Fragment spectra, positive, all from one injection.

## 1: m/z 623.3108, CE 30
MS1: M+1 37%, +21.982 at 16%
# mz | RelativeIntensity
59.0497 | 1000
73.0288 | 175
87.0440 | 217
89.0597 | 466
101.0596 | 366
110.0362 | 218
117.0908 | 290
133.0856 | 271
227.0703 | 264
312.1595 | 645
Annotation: Tentatively Piperettine, O=C(C=CC=CC=Cc1ccc2c(c1)OCO2)N1CCCCC1 (C19H21NO3, [2M+H]+). Class: Benzodioxoles. Another ion of the same compound would help confirm this. Confidence 0.55. RT = 776 s.
Annotated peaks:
  59.0497 = C3H7O+
  73.0288 = C3H5O2+
  87.0440 = C4H7O2+
  101.0596 = C5H9O2+
  110.0362 = C6H6O2+•
  117.0908 = C6H13O2+
  227.0703 = C14H11O3+
  312.1595 = C19H22NO3+

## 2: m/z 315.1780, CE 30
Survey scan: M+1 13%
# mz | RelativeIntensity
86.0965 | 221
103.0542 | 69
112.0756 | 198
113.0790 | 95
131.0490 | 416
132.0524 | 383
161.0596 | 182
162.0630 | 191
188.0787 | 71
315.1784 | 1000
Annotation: Tentative composition C19H24NO3+. What was isolated is the M+1 isotope of that ion. Confidence 0.75. RT = 776 s

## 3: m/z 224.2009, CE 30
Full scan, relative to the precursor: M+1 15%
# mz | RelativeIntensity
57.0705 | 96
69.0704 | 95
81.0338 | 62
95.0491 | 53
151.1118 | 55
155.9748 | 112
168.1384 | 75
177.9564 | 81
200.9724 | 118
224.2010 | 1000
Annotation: The ion is C14H26NO+. Confidence 1.00. RT = 790 s.
Annotated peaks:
  57.0705 = C4H9+
  69.0704 = C5H9+
  81.0338 = C5H5O+
  95.0491 = C6H7O+
  151.1118 = C10H15O+ (loss of C4H11N)
  168.1384 = C10H18NO+ (loss of C4H8)
  224.2010 = precursor

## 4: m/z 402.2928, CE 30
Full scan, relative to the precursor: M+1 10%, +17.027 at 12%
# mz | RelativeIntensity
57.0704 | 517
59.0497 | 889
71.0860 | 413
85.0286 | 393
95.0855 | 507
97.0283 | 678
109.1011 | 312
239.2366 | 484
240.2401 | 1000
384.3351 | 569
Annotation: The ion is C22H41O6+. What was isolated is the M+1 isotope of that ion. Confidence 0.97. RT = 791 s

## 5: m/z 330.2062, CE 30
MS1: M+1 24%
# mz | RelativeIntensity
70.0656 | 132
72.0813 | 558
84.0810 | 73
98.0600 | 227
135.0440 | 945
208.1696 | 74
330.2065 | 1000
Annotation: Tentatively Piperamide-C9:1, O=C(CCCCCCC=Cc1ccc2c(c1)OCO2)N1CCCC1 (C20H27NO3, [M+H]+). Class: Benzodioxoles. Confidence 0.66. RT = 797 s.
Candidates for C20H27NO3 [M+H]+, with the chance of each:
  Piperamide-C9:1, O=C(CCCCCCC=Cc1ccc2c(c1)OCO2)N1CCCC1 (0.66)
  something else (0.34)
Annotated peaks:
  70.0656 = C4H8N+
  72.0813 = C4H10N+
  84.0810 = C5H10N+
  98.0600 = C5H8NO+
  135.0440 = C8H7O2+
  208.1696 = C13H22NO+
  330.2065 = precursor

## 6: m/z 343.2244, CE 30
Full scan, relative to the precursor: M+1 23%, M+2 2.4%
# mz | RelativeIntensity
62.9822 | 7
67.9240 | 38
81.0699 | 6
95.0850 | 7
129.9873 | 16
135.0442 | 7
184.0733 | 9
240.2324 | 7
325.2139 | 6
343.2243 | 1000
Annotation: The ion is C20H32NaO3+. Another ion of the same compound would help confirm this. RT = 803 s

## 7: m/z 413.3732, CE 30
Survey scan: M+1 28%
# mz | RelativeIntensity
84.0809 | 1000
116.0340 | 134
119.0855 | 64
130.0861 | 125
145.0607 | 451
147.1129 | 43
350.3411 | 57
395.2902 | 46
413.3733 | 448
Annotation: [M+H]+ of C24H48N2O3; probably Lys-C18:0, CCCCCCCCCCCCCCCCCC(=O)NC(CCCCN)C(=O)O or a near isomer. Confidence 0.77. RT = 806 s.
Candidates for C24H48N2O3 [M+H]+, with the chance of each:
  Lys-C18:0, CCCCCCCCCCCCCCCCCC(=O)NC(CCCCN)C(=O)O (0.36)
  2-amino-6-(octadecanoylamino)hexanoic acid, CCCCCCCCCCCCCCCCCC(=O)NCCCCC(N)C(=O)O (0.20)
  something else (0.44)
Annotated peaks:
  84.0809 = C5H10N+
  116.0340 = C4H6NO3+
  119.0855 = C9H11+
  130.0861 = C6H12NO2+
  145.0607 = C5H9N2O3+
  147.1129 = C6H15N2O2+
  350.3411 = C23H44NO+ (loss of CH5NO2)
  413.3733 = precursor

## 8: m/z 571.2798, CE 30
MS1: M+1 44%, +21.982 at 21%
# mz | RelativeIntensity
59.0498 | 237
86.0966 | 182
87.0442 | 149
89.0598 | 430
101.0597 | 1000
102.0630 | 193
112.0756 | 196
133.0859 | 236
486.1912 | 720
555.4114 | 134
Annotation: Tentative composition C34H39N2O6+. Confidence 0.56. RT = 808 s.
Candidates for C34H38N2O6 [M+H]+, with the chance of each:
  O=C(C1C=CC(c2ccc3c(c2)OCO3)C(C=Cc2ccc3c(c2)OCO3)C1C(=O)N1CCCCC1)N1CCCCC1 (0.32)
  O=C(C1C=CC(c2ccc3c(c2)OCO3)C(C(=O)N2CCCCC2)C1C=Cc1ccc2c(c1)OCO2)N1CCCCC1 (0.05)
  something else (0.63)
Annotated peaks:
  59.0498 = C3H7O+
  86.0966 = C5H12N+
  87.0442 = C4H7O2+
  101.0597 = C5H9O2+
  112.0756 = C6H10NO+
  486.1912 = C29H28NO6+ (loss of C5H11N)

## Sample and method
MS platform: Thermo Scientific Q Exactive Plus
